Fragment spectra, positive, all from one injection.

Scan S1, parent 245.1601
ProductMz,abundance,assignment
80.0605,3.6,
84.0430,5.1,
84.0797,4.4,C5H10N+
87.0262,4.2,
98.9030,3.7,
112.0867,4.5,C5H10N3+
114.0662,64.5,C4H8N3O+
115.0719,3.8,
116.0707,3.2,
120.0755,3.2,
129.0983,4.6,
129.1377,3.4,C7H17N2+
132.1049,10.2,
133.0322,36.5,
136.0889,3.5,
137.0237,3.7,
141.1024,3.6,C7H13N2O+
143.0795,5.8,
150.0679,4.5,
155.0717,3.7,
157.1304,3.7,
158.0710,4.2,
159.0984,4.0,
182.0622,5.4,
184.0692,3.3,
192.0718,3.2,
195.1367,3.9,
201.0975,4.5,C7H13N4O3+
210.0574,7.5,
227.1083,3.4,
228.0707,9.5,
228.1360,5.8,
229.0699,5.3,
245.1613,100.0,C10H21N4O3+ precursor
Interpretation: Likely formula C10H20N4O3 ([M+H]+, ion C10H21N4O3+). A better scan would help confirm this. Estimated probability 0.76. RT 110 s.

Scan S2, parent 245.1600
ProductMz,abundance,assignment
84.0807,2.6,
86.0946,4.0,
99.0430,2.1,
112.0474,2.8,
114.0663,67.2,C4H8N3O+
115.0677,2.4,
118.0618,2.3,
120.0790,4.6,
130.0860,2.2,
131.0503,3.2,
132.1020,6.9,C6H14NO2+
133.0300,17.7,
137.0410,2.0,
164.0555,2.6,
164.1127,2.0,
170.0753,2.1,
182.0602,4.5,
182.1277,7.3,C9H16N3O+
185.0805,1.9,
185.1337,3.0,
186.0544,1.9,
186.1156,3.3,
193.0465,2.0,
195.0549,2.5,
197.0923,2.1,
198.0976,2.7,
198.1285,2.8,
206.1356,2.2,
210.0571,6.7,
214.1203,2.2,
220.0857,1.9,
227.1785,3.2,
228.0725,9.3,
228.1321,3.9,
232.1288,2.1,
245.1604,100.0,C10H21N4O3+ precursor
Interpretation: Likely formula C10H20N4O3 ([M+H]+, ion C10H21N4O3+). A better scan would help confirm this. Estimated probability 0.76. RT 111 s.

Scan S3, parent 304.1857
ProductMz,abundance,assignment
84.0431,6.6,
84.0795,6.6,
86.0951,17.1,
101.0697,10.5,
112.1115,6.4,C7H14N+
116.0690,12.7,
130.0858,6.6,C6H12NO2+
132.1023,20.6,C6H14NO2+
145.0970,42.2,C6H13N2O2+
146.0768,7.1,
146.0987,7.9,
147.1155,13.3,
150.0556,9.6,C8H8NO2+
159.1174,5.2,C12H15+
170.1151,6.5,
173.0921,100.0,C7H13N2O3+
174.0962,24.0,
185.1313,6.1,
199.0071,7.3,
203.1390,33.2,C9H19N2O3+
204.0685,6.4,
206.1175,5.2,C12H16NO2+
213.1576,10.6,
215.0652,5.4,
230.0766,6.2,
243.1365,6.5,
245.1298,11.0,
282.1570,5.2,
285.1186,8.5,
286.1731,10.3,
289.1700,5.2,
294.1628,6.5,
302.1732,12.7,
302.2069,6.4,
302.6760,7.3,
304.1858,48.4,C13H26N3O5+ precursor
Interpretation: Likely formula C13H25N3O5 ([M+H]+, ion C13H26N3O5+). A better scan would help confirm this. Estimated probability 0.76. RT 111 s.

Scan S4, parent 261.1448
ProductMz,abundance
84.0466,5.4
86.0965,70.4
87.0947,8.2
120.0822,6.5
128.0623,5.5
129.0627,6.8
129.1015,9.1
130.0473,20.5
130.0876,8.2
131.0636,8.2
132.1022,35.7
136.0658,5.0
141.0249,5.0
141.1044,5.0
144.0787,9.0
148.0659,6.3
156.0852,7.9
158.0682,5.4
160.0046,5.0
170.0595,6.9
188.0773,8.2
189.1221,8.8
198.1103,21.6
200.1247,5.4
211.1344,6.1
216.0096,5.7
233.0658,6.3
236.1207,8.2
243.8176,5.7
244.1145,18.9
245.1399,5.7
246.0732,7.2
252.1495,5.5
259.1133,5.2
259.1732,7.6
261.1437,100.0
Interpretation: Tentatively gamma-Glutamylleucine, CC(C)CC(NC(=O)CCC(N)C(=O)O)C(=O)O or a related isomer (C11H20N2O5, [M+H]+). RT 111 s.

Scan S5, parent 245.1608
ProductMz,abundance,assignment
84.0778,4.1,
86.0953,8.1,
87.0281,1.8,
105.0250,1.8,
112.0397,1.7,
114.0654,72.9,C4H8N3O+
115.0647,3.0,
123.0430,1.8,
129.1025,6.0,C6H13N2O+
132.1019,9.9,C6H14NO2+
133.0288,2.4,
133.1027,2.6,
136.0670,2.2,
137.0647,2.4,
156.0941,2.0,
157.1345,4.5,
162.0607,2.3,
168.0723,2.0,
173.1052,2.7,
175.1223,2.9,
182.0617,3.9,
183.0644,1.7,
191.0631,1.8,
192.1214,1.9,
198.0701,3.0,
202.0897,2.2,
203.1445,4.1,
217.7622,1.7,
219.0318,2.2,
226.1082,2.5,
228.0687,4.0,
228.1321,4.3,
229.0725,2.7,
238.1087,4.0,
241.7910,2.0,
245.1597,100.0,C10H21N4O3+ precursor
Interpretation: Likely formula C10H20N4O3 ([M+H]+, ion C10H21N4O3+). A better scan would help confirm this. Estimated probability 0.76. RT 112 s.

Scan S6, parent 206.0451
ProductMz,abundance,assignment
84.0793,2.2,
105.0607,1.4,
110.0609,2.2,
114.0579,1.4,
118.0646,4.8,C8H8N+
130.0911,1.3,
132.0439,13.6,C8H6NO+
132.0802,2.3,
133.0455,1.6,
142.0646,2.8,
143.0717,1.9,
144.0807,3.0,
146.0602,7.2,
157.0793,1.4,
159.0901,3.2,
159.1208,1.6,
160.0407,11.7,
169.0840,2.2,
170.0632,2.6,
178.0501,65.8,C9H8NO3+
179.0547,3.3,
182.1149,1.7,
183.1232,1.8,
188.0356,2.3,
188.0697,30.7,
189.0843,2.1,
190.0624,1.7,
198.1228,1.8,
206.0451,100.0,C10H8NO4+ precursor
Interpretation: [M+H]+ of C10H7NO4, probably xanthurenic acid, O=C(O)c1cc(O)c2cccc(O)c2n1. Class: Quinolines and derivatives. Estimated probability 0.71. RT 112 s.
Ranked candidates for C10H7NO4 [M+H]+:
xanthurenic acid, O=C(O)c1cc(O)c2cccc(O)c2n1, p=71%
other, p=29%

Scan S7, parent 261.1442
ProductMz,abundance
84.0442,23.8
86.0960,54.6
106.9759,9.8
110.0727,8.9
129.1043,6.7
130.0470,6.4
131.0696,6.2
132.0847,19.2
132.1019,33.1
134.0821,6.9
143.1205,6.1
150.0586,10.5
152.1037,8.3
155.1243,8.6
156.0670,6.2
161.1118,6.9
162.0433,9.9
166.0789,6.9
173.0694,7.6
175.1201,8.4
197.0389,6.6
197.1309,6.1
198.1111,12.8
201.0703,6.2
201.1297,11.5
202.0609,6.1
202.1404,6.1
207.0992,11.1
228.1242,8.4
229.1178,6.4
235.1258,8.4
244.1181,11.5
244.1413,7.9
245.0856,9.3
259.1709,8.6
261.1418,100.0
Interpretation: Precursor loses NH3 to 244.1181, CH4O to 229.1178, C5H7NO3 to 132.1019. Formula candidates: C11H21N2O5+ (score 0.70, explains 42%). Top candidate: [M+H]+ of C11H20N2O5. If C11H21N2O5+: peaks explained: 244.1181 C11H18NO5+, 229.1178 C10H17N2O4+, 132.1019 C6H14NO2+, 131.0696 C6H11O3+, 86.0960 C5H12N+, 84.0442 C4H6NO+. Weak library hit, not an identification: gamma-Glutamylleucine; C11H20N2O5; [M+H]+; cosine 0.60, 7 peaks. RT 112 s.

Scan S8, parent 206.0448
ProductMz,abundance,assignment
84.0788,1.3,
93.1013,1.5,
113.0620,1.4,
115.0272,1.5,
132.0457,8.8,
136.0784,1.4,
138.1194,1.5,
146.0578,4.8,
147.0815,1.8,
150.0571,1.9,
152.0381,1.6,
154.1921,1.4,
159.0935,2.2,
160.0391,11.4,C9H6NO2+
176.0925,1.8,
178.0023,1.3,
178.0502,60.0,C9H8NO3+
179.0562,3.0,
183.0641,1.3,
184.1404,1.5,
187.1285,1.3,
188.0355,4.0,
188.0725,12.3,
206.0444,100.0,C10H8NO4+ precursor
Interpretation: Tentatively xanthurenic acid, O=C(O)c1cc(O)c2cccc(O)c2n1 (C10H7NO4, [M+H]+). Class: Quinolines and derivatives. Estimated probability 0.70. RT 113 s.
Ranked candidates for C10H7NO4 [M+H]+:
xanthurenic acid, O=C(O)c1cc(O)c2cccc(O)c2n1, p=70%
other, p=30%

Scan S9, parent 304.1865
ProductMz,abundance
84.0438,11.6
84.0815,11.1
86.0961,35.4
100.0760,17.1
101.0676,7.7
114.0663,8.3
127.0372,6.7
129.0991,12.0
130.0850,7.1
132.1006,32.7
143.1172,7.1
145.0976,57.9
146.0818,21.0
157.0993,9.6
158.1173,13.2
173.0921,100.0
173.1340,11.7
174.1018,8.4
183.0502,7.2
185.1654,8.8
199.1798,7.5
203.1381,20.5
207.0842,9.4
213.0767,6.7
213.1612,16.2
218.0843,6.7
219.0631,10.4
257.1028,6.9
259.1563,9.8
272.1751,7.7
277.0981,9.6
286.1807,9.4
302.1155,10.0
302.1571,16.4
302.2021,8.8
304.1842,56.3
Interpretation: Fragments with one fitting formula: 173.0921 C7H13N2O3+, 158.1173 C8H16NO2+, 114.0663 C4H8N3O+, 100.0760 C5H10NO+, 86.0961 C5H12N+, 84.0438 C4H6NO+. Commonly read as 86.0961 (leucine or isoleucine immonium), though other structures fit. No confident formula. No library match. RT 113 s.

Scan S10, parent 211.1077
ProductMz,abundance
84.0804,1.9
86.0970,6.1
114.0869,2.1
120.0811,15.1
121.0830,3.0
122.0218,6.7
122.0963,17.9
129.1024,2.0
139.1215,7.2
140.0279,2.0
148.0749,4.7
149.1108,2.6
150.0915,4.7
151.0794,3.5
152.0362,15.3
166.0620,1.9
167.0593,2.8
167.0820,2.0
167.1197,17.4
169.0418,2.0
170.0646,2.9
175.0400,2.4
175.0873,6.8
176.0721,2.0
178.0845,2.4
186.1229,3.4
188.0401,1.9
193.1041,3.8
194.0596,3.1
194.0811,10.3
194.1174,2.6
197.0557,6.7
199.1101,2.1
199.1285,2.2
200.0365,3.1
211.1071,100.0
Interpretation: Ion formula C10H15N2O3+; adduct and structure open. A better scan would help confirm this. RT 113 s.

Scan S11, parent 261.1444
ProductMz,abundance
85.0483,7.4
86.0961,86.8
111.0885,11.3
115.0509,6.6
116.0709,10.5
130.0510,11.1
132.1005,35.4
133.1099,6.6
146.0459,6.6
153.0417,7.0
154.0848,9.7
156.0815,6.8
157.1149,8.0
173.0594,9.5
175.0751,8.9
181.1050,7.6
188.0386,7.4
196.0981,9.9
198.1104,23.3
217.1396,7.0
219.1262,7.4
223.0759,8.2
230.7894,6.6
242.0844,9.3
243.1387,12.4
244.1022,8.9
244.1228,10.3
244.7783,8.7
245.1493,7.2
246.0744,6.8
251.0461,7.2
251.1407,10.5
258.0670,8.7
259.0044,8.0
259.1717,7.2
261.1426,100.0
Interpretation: Fragments with one fitting formula: 146.0459 C6H4N5+, 116.0709 C5H10NO2+, 86.0961 C5H12N+. Commonly read as 86.0961 (leucine or isoleucine immonium), though other structures fit. No confident formula. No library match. RT 113 s.

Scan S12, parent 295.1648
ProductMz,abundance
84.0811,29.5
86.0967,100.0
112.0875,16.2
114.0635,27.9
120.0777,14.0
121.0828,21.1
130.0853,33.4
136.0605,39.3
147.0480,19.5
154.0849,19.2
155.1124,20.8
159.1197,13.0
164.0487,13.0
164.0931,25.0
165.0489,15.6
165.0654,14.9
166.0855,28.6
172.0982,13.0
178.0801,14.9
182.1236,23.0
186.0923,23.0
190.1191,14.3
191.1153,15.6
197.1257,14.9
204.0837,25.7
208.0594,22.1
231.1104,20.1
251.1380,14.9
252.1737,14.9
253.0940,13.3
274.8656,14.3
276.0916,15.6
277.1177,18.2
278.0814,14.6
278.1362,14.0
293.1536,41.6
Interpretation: Fragments with one fitting formula: 164.0931 C7H10N5+, 86.0967 C5H12N+, 84.0811 C5H10N+. Commonly read as 86.0967 (leucine or isoleucine immonium), 84.0811 (lysine or pipecolate immonium), though other structures fit. No confident formula. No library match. RT 114 s.

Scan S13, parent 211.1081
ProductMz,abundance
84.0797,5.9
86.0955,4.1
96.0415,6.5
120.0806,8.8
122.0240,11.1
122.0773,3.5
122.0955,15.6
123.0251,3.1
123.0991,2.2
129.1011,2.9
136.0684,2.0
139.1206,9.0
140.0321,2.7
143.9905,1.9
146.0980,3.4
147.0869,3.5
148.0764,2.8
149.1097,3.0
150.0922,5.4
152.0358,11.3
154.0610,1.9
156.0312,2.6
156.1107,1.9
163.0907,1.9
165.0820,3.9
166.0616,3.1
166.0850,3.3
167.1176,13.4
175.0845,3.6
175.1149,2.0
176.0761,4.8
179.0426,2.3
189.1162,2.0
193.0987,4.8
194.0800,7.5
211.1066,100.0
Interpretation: Ion formula C10H15N2O3+; adduct and structure open. A better scan would help confirm this. RT 114 s.

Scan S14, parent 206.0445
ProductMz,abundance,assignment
84.0820,7.4,
86.0949,4.9,
96.0410,2.3,
117.0741,2.4,
123.0930,2.7,
126.1005,2.6,
132.0413,9.9,
140.1152,2.4,
141.0846,3.3,
147.0756,2.9,
149.0580,2.3,
150.1501,2.4,
151.1026,2.5,
152.0518,2.5,
152.1815,3.6,
156.0791,2.4,
158.0820,2.4,
159.0707,3.6,
160.0395,20.0,C9H6NO2+
161.0389,2.8,
162.0544,3.4,C9H8NO2+
162.1301,2.5,
166.0541,2.7,
173.0259,2.7,
174.0921,2.7,
177.0743,3.1,
178.0502,77.9,C9H8NO3+
179.0522,3.9,
182.0973,3.0,
184.1296,2.4,
188.0701,8.7,
189.0888,5.4,
190.0528,3.3,
190.0912,2.3,
197.1013,2.8,
206.0452,100.0,C10H8NO4+ precursor
Interpretation: Likely formula C10H7NO4 ([M+H]+, ion C10H8NO4+). Estimated probability 0.90. RT 114 s.
Ranked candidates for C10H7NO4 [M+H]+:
xanthurenic acid, O=C(O)c1cc(O)c2cccc(O)c2n1, p=26%
6-hydroxykynurenic acid, O=C(O)c1cc(=O)c2cc(O)ccc2[nH]1, p=9%
other, p=65%

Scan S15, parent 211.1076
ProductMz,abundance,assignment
96.0440,2.0,C5H6NO+
120.0809,2.2,C8H10N+
122.0227,7.3,C6H4NO2+
122.0975,12.2,
123.0971,2.9,
134.0879,0.9,
136.0746,3.1,C8H10NO+
137.0816,0.9,
139.1216,4.7,
140.0370,1.1,
142.0957,1.2,
148.0749,7.5,C9H10NO+
149.0839,2.3,C9H11NO+•
149.1293,0.9,
150.0860,3.5,
151.0524,0.9,
151.0744,1.6,C9H11O2+
152.0350,10.8,C7H6NO3+
158.0612,0.9,
163.0937,1.0,
164.0680,1.6,
165.1028,2.0,C9H13N2O+
167.0923,1.1,
167.1178,14.9,C9H15N2O+
168.1210,1.8,
169.0601,0.9,C7H9N2O3+
175.0875,2.4,
179.0868,0.9,
182.0788,1.7,
186.1217,1.0,
189.1031,0.9,
191.1107,1.5,
193.0939,3.1,
194.0820,5.3,
203.1137,0.9,
211.1072,100.0,C10H15N2O3+ precursor
Interpretation: Ion formula C10H15N2O3+; adduct and structure open. A better scan would help confirm this. Estimated probability 0.91. RT 115 s.

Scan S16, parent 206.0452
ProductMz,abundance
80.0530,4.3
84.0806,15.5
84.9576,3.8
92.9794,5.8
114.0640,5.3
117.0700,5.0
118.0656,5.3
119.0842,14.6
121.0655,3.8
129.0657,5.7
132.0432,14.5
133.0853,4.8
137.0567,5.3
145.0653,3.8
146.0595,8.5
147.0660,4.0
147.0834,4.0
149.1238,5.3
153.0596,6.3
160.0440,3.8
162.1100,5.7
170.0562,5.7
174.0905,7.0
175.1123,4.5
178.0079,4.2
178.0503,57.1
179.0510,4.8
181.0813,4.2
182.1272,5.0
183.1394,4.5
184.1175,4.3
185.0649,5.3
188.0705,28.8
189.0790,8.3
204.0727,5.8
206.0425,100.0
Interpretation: Precursor loses CO to 178.0503. Fragments with one fitting formula: 146.0595 C9H8NO+, 129.0657 C5H9N2O2+, 118.0656 C8H8N+. No confident formula. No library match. RT 115 s.

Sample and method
Organism or sample type: Mus musculus
Mass spectrometer: maXis
Preparation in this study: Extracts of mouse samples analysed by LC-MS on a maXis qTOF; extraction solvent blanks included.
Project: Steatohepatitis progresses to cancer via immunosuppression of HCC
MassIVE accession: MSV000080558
